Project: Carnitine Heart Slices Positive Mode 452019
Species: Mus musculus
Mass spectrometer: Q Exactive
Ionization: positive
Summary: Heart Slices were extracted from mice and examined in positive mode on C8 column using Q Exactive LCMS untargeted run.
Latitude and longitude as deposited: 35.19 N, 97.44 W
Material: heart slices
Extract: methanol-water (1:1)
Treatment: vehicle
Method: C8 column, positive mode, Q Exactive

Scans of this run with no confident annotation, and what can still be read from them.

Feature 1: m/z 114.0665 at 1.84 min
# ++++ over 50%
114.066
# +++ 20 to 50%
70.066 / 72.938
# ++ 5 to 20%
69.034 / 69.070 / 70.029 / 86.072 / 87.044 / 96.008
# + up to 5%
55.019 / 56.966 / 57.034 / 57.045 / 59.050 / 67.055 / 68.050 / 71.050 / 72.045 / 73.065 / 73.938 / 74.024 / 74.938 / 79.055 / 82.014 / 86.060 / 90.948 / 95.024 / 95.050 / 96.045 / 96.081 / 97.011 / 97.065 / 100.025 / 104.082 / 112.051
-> Ion formula probably C4H8N3O+.

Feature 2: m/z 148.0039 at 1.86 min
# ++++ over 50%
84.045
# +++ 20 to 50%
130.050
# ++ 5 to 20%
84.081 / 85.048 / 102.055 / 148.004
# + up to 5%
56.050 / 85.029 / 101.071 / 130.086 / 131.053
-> Ion formula probably C2H7NNaO3S+. The call may need more than this one scan. Much of the strong signal is not assigned to this ion.

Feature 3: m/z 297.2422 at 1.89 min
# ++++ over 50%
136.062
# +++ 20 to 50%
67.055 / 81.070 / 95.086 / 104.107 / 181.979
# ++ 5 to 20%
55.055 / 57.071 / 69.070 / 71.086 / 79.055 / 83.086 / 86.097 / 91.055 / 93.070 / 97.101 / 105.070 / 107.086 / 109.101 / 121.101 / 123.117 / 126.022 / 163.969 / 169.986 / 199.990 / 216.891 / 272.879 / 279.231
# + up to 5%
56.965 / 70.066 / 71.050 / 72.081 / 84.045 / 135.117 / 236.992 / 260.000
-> The ion is C18H33O3+.

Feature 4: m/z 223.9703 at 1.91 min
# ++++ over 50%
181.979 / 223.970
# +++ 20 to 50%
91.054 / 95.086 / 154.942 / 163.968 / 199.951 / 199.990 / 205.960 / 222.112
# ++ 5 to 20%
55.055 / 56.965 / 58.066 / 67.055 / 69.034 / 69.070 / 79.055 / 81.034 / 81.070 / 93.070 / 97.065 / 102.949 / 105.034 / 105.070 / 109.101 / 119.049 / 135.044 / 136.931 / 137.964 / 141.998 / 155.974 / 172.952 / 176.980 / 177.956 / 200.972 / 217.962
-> Neutral losses: H2O to 205.960.

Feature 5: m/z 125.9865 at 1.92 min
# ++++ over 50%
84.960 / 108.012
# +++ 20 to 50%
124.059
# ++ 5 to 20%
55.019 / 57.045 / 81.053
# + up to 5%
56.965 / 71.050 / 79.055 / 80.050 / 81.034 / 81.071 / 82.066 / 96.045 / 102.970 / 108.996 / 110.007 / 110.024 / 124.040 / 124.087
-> Not annotated.

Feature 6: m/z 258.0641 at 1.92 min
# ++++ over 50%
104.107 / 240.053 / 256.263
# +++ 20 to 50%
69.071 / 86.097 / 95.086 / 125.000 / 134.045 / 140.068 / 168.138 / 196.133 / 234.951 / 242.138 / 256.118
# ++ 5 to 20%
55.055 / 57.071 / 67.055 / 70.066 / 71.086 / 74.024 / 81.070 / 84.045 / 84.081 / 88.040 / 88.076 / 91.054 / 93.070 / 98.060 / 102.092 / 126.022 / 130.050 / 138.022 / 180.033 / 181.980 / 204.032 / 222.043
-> Neutral losses: 2 H2O to 222.043, 3 H2O to 204.032, C5H8O4 to 126.022. Fragments with one fitting formula: 130.050 C5H8NO3+, 104.107 C5H14NO+, 102.092 C5H12NO+, 98.060 C5H8NO+, 95.086 C7H11+, 93.070 C7H9+, 91.054 C7H7+, 88.076 C4H10NO+, 88.040 C3H6NO2+, 86.097 C5H12N+, 84.081 C5H10N+, 84.045 C4H6NO+, 81.070 C6H9+, 74.024 C2H4NO2+, 71.086 C5H11+, 70.066 C4H8N+, 69.071 C5H9+, 67.055 C5H7+, 57.071 C4H9+, 55.055 C4H7+.

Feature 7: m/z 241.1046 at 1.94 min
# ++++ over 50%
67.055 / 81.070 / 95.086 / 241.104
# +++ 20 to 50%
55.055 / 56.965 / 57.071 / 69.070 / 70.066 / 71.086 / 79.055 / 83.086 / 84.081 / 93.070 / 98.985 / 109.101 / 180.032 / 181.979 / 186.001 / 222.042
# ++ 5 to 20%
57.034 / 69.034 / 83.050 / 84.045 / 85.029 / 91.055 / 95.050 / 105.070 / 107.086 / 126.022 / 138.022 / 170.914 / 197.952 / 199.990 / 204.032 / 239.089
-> Fragments with one fitting formula: 109.101 C8H13+, 105.070 C8H9+, 95.086 C7H11+, 91.055 C7H7+, 85.029 C4H5O2+, 84.081 C5H10N+, 84.045 C4H6NO+, 83.086 C6H11+, 83.050 C5H7O+, 81.070 C6H9+, 79.055 C6H7+, 71.086 C5H11+, 70.066 C4H8N+, 69.070 C5H9+, 69.034 C4H5O+, 67.055 C5H7+, 57.071 C4H9+, 57.034 C3H5O+, 55.055 C4H7+.

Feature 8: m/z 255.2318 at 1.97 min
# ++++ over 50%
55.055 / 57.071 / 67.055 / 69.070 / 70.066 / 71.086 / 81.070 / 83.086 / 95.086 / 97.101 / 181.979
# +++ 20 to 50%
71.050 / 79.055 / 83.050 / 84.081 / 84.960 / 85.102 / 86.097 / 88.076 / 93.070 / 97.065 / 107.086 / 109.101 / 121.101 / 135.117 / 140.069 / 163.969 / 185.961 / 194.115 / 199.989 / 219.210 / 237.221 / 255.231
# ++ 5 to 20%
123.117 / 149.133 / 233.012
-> Neutral losses: H2O to 237.221, 2 H2O to 219.210. Fragments with one fitting formula: 123.117 C9H15+, 109.101 C8H13+, 97.101 C7H13+, 97.065 C6H9O+, 95.086 C7H11+, 85.102 C6H13+, 83.086 C6H11+, 83.050 C5H7O+, 81.070 C6H9+, 71.086 C5H11+, 71.050 C4H7O+, 69.070 C5H9+, 67.055 C5H7+, 57.071 C4H9+, 55.055 C4H7+.

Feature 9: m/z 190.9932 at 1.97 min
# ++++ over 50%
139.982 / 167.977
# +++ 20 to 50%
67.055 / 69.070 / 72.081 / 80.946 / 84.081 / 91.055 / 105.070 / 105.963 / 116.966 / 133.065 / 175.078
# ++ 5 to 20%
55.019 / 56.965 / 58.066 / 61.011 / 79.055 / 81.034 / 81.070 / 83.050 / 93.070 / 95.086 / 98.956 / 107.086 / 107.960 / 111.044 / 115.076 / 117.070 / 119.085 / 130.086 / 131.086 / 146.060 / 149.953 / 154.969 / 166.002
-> Likely inorganic or metal-containing ion. This scan alone may not settle the call.

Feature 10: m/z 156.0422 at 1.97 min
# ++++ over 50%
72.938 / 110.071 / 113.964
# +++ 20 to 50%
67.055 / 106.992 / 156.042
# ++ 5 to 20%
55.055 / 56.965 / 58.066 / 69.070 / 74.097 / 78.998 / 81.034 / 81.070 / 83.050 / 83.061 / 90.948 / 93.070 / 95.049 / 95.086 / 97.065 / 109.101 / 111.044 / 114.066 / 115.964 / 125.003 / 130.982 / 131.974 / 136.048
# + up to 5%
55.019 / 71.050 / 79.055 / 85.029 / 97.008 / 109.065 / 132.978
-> Ion formula probably C3H11NO4P+. The call may need more than this one scan. Much of the strong signal is not assigned to this ion.

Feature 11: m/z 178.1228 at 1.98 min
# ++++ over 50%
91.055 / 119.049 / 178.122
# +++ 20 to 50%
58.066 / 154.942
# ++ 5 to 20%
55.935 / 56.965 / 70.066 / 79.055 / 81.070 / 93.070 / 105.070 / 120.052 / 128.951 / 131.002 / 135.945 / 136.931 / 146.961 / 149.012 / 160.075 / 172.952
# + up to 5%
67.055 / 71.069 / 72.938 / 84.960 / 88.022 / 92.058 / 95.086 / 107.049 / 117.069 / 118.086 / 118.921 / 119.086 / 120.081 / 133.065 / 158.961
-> Ion C11H16NO+, likely [M+H]+ of C11H15NO; structure open.
Peak assignments: 58.066 C3H8N+ (C8H8O lost); 67.055 C5H7+ (C6H9NO lost); 70.066 C4H8N+ (C7H8O lost); 79.055 C6H7+ (C5H9NO lost); 81.070 C6H9+ (C5H7NO lost); 91.055 C7H7+ (C4H9NO lost); 93.070 C7H9+ (C4H7NO lost); 95.086 C7H11+ (C4H5NO lost); 105.070 C8H9+ (C3H7NO lost); 107.049 C7H7O+ (C4H9N lost); 117.069 C9H9+ (C2H7NO lost); 119.049 C8H7O+ (C3H9N lost); 119.086 C9H11+ (C2H5NO lost); 120.081 C8H10N+ (C3H6O lost); 133.065 C9H9O+ (C2H7N lost); 178.122 C11H16NO+ (precursor)

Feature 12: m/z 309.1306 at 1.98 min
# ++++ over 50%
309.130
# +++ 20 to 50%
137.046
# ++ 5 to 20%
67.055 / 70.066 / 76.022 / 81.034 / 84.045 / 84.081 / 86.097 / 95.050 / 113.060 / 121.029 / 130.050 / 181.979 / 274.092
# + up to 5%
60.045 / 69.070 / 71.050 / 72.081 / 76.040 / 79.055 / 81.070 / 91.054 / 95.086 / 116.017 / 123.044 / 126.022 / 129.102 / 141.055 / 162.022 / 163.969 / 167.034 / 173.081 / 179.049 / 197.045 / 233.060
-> Fragments with one fitting formula: 130.050 C5H8NO3+, 95.086 C7H11+, 95.050 C6H7O+, 91.054 C7H7+, 86.097 C5H12N+, 84.081 C5H10N+, 84.045 C4H6NO+, 81.070 C6H9+, 81.034 C5H5O+, 79.055 C6H7+, 76.040 C2H6NO2+, 72.081 C4H10N+, 71.050 C4H7O+, 70.066 C4H8N+, 69.070 C5H9+, 67.055 C5H7+, 60.045 C2H6NO+.

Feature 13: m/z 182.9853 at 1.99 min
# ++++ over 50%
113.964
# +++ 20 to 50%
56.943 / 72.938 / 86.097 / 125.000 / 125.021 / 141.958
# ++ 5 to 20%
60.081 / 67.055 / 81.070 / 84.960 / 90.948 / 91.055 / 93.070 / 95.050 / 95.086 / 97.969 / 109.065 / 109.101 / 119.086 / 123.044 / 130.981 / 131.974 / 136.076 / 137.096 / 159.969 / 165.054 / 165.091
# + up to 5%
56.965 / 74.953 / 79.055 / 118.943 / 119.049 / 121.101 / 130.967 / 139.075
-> Probably not a sample metabolite as such: iron adduct ion, FeC5H7N2O2+.

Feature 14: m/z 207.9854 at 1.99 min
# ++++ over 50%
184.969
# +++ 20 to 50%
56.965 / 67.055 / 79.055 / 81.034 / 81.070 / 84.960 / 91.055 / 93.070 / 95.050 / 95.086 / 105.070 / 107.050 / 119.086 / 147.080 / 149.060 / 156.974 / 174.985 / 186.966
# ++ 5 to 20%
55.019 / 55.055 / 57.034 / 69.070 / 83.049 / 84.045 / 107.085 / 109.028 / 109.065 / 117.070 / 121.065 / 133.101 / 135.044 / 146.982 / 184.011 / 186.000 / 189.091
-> Unknown.

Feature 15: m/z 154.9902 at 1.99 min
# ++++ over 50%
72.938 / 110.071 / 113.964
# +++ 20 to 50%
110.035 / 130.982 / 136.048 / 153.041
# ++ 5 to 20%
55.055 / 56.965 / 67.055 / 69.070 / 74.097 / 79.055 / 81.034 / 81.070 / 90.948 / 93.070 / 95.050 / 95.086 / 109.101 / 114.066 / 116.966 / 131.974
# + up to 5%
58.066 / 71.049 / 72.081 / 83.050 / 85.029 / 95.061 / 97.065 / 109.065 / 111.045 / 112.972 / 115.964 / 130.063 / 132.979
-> Probably not a sample metabolite as such: iron adduct ion, FeC4H7N2O+.

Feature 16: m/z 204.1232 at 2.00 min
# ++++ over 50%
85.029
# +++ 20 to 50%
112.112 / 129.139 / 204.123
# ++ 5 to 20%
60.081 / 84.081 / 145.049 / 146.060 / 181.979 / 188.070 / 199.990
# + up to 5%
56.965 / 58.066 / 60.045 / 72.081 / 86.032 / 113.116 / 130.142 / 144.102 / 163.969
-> Tentatively Acetylcarnitine, CC(=O)OC(CC(=O)O)C[N+](C)(C)C or a related isomer (C9H18NO4, [M]+).
Peak assignments: 58.066 C3H8N+ (C6H10O4 lost); 60.081 C3H10N+ (C6H8O4 lost); 84.081 C5H10N+ (C4H8O4 lost); 85.029 C4H5O2+ (C5H13NO2 lost); 112.112 C7H14N+ (C2H4O4 lost); 145.049 C6H9O4+ (C3H9N lost); 204.123 C9H18NO4+ (precursor)
Possible structures for C9H18NO4 [M+H]+ (probability): Acetylcarnitine, CC(=O)OC(CC(=O)O)C[N+](C)(C)C, p=0.30; something else, p=0.70
